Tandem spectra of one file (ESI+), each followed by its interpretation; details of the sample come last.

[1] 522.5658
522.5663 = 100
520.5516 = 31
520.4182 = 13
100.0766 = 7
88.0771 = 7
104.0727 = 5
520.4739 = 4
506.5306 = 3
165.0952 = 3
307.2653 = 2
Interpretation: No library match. No formula scored well. Small ions: 100.0766 C5H10NO+. Retention 9.9 min.

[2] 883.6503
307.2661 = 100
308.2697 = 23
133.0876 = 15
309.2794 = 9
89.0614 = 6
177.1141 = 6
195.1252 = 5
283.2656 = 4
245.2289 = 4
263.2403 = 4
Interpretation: Ion formula probably C50H91O12+. Retention 9.9 min.
Peaks:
  283.2656 = C18H35O2+

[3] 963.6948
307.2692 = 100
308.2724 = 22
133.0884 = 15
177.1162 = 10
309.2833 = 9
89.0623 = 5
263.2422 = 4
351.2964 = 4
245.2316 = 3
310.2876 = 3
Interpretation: Ion formula probably C54H95N2O12+. Some main peaks are unassigned, so the spectrum may be mixed. Retention 11.0 min.

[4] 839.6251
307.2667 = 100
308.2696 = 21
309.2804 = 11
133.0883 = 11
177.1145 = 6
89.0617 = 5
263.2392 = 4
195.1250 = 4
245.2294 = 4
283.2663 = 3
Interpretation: Ion formula probably C47H88N2O8P+. This ion alone may not settle the call. Some main peaks are unassigned, so the spectrum may be mixed. Retention 10.5 min.

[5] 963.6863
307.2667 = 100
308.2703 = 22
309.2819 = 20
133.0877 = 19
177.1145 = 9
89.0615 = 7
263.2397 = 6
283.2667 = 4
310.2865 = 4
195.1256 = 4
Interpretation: Ion formula probably C54H95N2O12+. Some main peaks are unassigned, so the spectrum may be mixed. Retention 10.0 min.

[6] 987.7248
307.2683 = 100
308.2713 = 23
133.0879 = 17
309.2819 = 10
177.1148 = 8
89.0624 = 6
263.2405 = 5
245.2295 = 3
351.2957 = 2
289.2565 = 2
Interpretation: Ion formula probably C55H104O12P+. Some main peaks are unassigned, so the spectrum may be mixed. Retention 10.8 min.

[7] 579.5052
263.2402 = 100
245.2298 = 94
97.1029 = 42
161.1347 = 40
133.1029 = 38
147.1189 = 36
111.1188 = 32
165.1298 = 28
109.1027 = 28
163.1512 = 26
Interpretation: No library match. No formula scored well. Retention 10.2 min.

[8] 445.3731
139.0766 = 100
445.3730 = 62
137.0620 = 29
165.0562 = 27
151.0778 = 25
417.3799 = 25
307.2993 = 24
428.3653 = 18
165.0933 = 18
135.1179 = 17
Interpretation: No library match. Candidate ion formulas, none certain: C26H53O3S+ 0.13. Neutral losses: CO to 417.3799. Small ions: 139.0766 C8H11O2+, 135.1179 C10H15+. Retention 10.3 min.

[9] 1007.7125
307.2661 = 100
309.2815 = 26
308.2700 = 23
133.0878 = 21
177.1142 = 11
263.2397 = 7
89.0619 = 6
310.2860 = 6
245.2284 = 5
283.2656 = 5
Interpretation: Ion formula probably C59H101NaO9P+. This ion alone may not settle the call. Retention 9.5 min.
Peaks:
  283.2656 = C18H35O2+

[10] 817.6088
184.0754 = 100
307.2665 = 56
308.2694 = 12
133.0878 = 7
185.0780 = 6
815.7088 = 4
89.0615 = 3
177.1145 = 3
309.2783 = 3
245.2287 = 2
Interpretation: Ion formula probably C44H86N2O9P+. This ion alone may not settle the call. Retention 9.9 min.
Peaks:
  184.0754 = C12H10NO+

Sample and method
Source given for the study: food metagenome
Instrument: maXis
This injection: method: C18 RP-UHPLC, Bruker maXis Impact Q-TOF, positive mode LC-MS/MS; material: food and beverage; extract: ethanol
Title: Global Foodomics dataset 3500
